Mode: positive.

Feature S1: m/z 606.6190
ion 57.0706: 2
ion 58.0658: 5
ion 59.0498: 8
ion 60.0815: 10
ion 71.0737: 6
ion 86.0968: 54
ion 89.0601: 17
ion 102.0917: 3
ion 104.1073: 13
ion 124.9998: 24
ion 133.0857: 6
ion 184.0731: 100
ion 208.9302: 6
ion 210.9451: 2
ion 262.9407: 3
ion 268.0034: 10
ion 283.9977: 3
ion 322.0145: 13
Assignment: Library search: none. No formula scored well. By mass alone: 104.1073 C5H14NO+, 89.0601 C4H9O2+, 86.0968 C5H12N+, 60.0815 C3H10N+, 59.0498 C3H7O+. Possible markers: 89.0601 (polyethylene glycol unit). Eluted at 423 s.

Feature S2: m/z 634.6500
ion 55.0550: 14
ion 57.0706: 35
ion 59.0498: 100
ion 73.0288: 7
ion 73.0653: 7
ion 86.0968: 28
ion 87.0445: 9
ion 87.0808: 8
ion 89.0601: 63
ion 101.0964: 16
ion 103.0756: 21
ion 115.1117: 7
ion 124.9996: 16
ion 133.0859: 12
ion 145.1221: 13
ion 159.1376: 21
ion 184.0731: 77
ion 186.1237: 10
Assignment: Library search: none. No formula scored well. By mass alone: 89.0601 C4H9O2+, 87.0445 C4H7O2+, 86.0968 C5H12N+, 73.0288 C3H5O2+, 59.0498 C3H7O+, 57.0706 C4H9+, 55.0550 C4H7+. Possible markers: 89.0601 (polyethylene glycol unit). Eluted at 423 s.

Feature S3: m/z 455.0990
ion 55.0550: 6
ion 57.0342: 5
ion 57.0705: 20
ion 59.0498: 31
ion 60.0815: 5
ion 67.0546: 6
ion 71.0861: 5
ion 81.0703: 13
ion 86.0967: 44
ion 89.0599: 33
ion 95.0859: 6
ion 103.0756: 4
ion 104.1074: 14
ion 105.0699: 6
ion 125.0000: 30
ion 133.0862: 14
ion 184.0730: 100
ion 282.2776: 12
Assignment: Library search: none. No formula scored well. By mass alone: 104.1074 C5H14NO+, 95.0859 C7H11+, 89.0599 C4H9O2+, 86.0967 C5H12N+, 81.0703 C6H9+, 71.0861 C5H11+, 67.0546 C5H7+, 59.0498 C3H7O+, 57.0705 C4H9+, 55.0550 C4H7+. Possible markers: 89.0599 (polyethylene glycol unit). Eluted at 423 s.

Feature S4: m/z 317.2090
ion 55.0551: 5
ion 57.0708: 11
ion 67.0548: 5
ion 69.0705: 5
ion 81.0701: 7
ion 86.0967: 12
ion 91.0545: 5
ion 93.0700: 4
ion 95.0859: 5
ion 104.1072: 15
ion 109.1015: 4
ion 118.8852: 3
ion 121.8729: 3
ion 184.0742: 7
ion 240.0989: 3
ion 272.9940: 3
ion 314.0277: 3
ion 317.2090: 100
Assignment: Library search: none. No formula scored well. By mass alone: 109.1015 C8H13+, 104.1072 C5H14NO+, 95.0859 C7H11+, 93.0700 C7H9+, 91.0545 C7H7+, 86.0967 C5H12N+, 81.0701 C6H9+, 69.0705 C5H9+, 67.0548 C5H7+, 57.0708 C4H9+, 55.0551 C4H7+. Possible markers: 104.1072 (choline), 91.0545 (benzyl or tropylium). Eluted at 424 s.

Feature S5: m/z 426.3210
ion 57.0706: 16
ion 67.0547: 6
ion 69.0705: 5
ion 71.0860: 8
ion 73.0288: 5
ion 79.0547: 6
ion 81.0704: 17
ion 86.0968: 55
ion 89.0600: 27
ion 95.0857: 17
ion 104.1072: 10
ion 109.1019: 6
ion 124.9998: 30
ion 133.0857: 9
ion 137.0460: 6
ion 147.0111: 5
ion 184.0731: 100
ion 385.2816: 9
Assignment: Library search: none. No formula scored well. By mass alone: 109.1019 C8H13+, 104.1072 C5H14NO+, 95.0857 C7H11+, 89.0600 C4H9O2+, 86.0968 C5H12N+, 81.0704 C6H9+, 79.0547 C6H7+, 73.0288 C3H5O2+, 71.0860 C5H11+, 67.0547 C5H7+, 57.0706 C4H9+. Possible markers: 89.0600 (polyethylene glycol unit). Eluted at 424 s.

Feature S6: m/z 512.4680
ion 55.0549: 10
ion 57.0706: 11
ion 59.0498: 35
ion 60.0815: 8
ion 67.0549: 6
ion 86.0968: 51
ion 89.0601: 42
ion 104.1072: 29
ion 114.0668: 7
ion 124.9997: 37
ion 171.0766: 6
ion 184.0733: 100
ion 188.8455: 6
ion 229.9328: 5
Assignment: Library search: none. No formula scored well. By mass alone: 104.1072 C5H14NO+, 89.0601 C4H9O2+, 86.0968 C5H12N+, 67.0549 C5H7+, 60.0815 C3H10N+, 59.0498 C3H7O+, 57.0706 C4H9+, 55.0549 C4H7+. Possible markers: 104.1072 (choline), 89.0601 (polyethylene glycol unit). Eluted at 424 s.

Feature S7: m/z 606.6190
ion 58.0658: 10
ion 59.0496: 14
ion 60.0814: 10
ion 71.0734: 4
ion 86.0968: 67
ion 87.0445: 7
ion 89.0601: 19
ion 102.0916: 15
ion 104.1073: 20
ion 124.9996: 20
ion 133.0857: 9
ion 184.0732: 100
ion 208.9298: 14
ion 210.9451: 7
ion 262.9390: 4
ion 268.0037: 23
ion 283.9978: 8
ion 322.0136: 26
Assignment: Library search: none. No formula scored well. By mass alone: 104.1073 C5H14NO+, 89.0601 C4H9O2+, 87.0445 C4H7O2+, 86.0968 C5H12N+, 60.0814 C3H10N+, 59.0496 C3H7O+, 58.0658 C3H8N+. Possible markers: 104.1073 (choline), 89.0601 (polyethylene glycol unit). Eluted at 424 s.

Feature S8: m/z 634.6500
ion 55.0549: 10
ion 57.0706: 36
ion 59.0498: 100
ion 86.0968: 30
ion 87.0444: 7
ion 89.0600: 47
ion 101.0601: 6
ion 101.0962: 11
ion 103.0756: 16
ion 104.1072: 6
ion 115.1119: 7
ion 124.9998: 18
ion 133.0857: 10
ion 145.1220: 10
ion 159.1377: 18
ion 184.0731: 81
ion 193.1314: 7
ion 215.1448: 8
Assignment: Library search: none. No formula scored well. By mass alone: 104.1072 C5H14NO+, 89.0600 C4H9O2+, 87.0444 C4H7O2+, 86.0968 C5H12N+, 59.0498 C3H7O+, 57.0706 C4H9+, 55.0549 C4H7+. Possible markers: 89.0600 (polyethylene glycol unit). Eluted at 424 s.

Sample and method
Sample origin: Papio
Mass spectrometer: Q Exactive
Preparation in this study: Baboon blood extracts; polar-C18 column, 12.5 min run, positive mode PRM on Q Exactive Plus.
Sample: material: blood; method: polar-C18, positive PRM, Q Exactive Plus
Title: Massive UTEP BB Pos PRM 04192019
MassIVE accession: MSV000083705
